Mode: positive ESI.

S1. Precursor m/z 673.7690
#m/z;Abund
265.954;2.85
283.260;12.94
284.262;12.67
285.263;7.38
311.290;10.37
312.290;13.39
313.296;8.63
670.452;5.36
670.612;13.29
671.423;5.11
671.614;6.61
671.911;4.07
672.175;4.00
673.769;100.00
Reads as inorganic or metal-containing ion. This scan alone may not settle the call. Retention 9.6 min.

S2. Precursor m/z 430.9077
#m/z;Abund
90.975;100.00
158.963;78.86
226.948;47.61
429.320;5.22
Reads as inorganic or metal-containing ion. Retention 10.4 min.

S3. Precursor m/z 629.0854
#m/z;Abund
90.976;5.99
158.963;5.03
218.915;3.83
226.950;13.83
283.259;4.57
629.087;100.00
Reads as inorganic or metal-containing ion. Retention 10.8 min.

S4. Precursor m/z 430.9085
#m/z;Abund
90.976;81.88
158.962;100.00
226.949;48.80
Reads as inorganic or metal-containing ion. Retention 10.9 min.

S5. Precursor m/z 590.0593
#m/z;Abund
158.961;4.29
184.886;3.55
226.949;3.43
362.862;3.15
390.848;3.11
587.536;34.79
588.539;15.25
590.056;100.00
Reads as inorganic or metal-containing ion. Retention 10.2 min.

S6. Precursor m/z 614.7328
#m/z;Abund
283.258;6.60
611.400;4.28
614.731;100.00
Reads as inorganic or metal-containing ion. This scan alone may not settle the call. Retention 9.8 min.

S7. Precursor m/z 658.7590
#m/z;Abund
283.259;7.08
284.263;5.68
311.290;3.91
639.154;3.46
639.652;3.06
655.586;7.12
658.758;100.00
Reads as inorganic or metal-containing ion. This scan alone may not settle the call. Retention 9.7 min.

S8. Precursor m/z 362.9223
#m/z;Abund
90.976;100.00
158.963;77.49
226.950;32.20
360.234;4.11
Reads as inorganic or metal-containing ion. Retention 10.9 min.

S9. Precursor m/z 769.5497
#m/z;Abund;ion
86.097;8.10;C5H12N+
146.980;38.06;
184.071;100.00;
573.478;6.81;
577.511;4.83;
599.491;9.48;
627.527;8.10;
697.470;7.32;
707.490;9.30;
723.483;9.01;
724.483;5.34;
756.542;16.97;
757.542;6.41;
766.551;5.21;
Ion formula probably C40H79N2NaO8P+. Another ion of the same compound would help confirm this. Retention 9.3 min.

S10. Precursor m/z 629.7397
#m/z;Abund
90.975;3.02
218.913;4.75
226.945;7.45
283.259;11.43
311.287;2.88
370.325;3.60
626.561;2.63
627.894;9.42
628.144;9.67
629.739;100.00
Reads as inorganic or metal-containing ion. This scan alone may not settle the call. Retention 9.8 min.

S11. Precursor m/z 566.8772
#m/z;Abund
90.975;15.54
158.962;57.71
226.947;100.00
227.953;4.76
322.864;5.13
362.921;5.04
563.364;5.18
Reads as inorganic or metal-containing ion. Retention 10.1 min.

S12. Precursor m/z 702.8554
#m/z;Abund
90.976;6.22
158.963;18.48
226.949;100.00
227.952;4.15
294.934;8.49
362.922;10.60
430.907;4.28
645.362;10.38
Probably not a sample metabolite as such: salt cluster ion, C7H14O21P2Na9+. This scan alone may not settle the call. Retention 10.8 min.

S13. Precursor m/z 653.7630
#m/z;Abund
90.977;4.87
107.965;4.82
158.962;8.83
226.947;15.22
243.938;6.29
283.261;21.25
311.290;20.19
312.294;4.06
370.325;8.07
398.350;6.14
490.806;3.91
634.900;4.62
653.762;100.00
Reads as inorganic or metal-containing ion. This scan alone may not settle the call. Retention 10.2 min.

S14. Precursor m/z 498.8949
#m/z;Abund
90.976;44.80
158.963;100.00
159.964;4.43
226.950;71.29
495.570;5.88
Reads as inorganic or metal-containing ion. Retention 10.9 min.

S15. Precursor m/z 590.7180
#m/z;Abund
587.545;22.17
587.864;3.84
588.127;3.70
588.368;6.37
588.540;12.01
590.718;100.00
Reads as inorganic or metal-containing ion. Retention 9.4 min.

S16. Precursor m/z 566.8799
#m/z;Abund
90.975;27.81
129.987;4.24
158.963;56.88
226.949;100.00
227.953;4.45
Reads as inorganic or metal-containing ion. Retention 10.5 min.

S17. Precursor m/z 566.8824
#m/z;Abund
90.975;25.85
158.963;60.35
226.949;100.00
Reads as inorganic or metal-containing ion. Retention 11.1 min.

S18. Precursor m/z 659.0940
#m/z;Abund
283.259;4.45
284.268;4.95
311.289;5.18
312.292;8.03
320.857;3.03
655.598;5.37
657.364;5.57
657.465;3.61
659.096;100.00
Reads as inorganic or metal-containing ion. This scan alone may not settle the call. Retention 9.7 min.

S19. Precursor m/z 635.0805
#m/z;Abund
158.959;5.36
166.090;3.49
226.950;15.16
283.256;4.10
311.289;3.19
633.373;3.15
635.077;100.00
Reads as inorganic or metal-containing ion. This scan alone may not settle the call. Retention 9.3 min.

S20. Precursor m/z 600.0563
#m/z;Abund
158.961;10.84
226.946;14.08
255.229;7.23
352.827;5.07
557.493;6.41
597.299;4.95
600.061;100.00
Reads as inorganic or metal-containing ion. Retention 9.9 min.

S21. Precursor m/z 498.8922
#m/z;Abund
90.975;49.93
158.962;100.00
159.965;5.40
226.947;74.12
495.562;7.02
Reads as inorganic or metal-containing ion. Retention 10.4 min.

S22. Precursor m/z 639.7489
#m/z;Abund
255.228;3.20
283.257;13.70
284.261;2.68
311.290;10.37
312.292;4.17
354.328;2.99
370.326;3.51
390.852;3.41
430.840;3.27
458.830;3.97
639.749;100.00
Reads as inorganic or metal-containing ion. This scan alone may not settle the call. Retention 9.5 min.

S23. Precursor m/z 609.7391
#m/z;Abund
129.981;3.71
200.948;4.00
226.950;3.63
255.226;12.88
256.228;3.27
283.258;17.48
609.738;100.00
Reads as inorganic or metal-containing ion. This scan alone may not settle the call. Retention 10.5 min.

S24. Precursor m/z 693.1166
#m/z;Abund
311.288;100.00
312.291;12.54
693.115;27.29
Reads as inorganic or metal-containing ion. This scan alone may not settle the call. Retention 9.8 min.

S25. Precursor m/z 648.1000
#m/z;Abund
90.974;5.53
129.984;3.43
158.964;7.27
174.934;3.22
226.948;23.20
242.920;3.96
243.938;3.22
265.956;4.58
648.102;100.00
Reads as inorganic or metal-containing ion. Retention 11.0 min.

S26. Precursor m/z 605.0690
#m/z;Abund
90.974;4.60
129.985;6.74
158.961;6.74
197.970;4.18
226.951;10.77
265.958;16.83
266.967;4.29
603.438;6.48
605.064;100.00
Reads as inorganic or metal-containing ion. Retention 10.2 min.

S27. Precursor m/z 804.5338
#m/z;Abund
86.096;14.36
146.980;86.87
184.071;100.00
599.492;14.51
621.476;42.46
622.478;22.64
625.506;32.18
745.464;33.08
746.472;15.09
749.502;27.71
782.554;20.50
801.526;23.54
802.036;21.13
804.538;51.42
Mass differences fit C3H9N to 745.464. Retention 9.3 min.

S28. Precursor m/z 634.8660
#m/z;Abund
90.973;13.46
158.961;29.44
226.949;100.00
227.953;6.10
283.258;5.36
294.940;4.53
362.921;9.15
Reads as inorganic or metal-containing ion. Retention 10.2 min.

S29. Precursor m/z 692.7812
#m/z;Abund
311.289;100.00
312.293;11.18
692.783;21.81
Reads as inorganic or metal-containing ion. This scan alone may not settle the call. Retention 9.8 min.

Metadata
Organism or sample type: Mus musculus
Mass spectrometer: impact
Preparation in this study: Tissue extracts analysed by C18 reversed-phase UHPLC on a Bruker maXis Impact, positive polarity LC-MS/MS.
Method: C18 RP-UHPLC positive maXis Impact
Material: vagina
Treatment: Trichomonas colonization
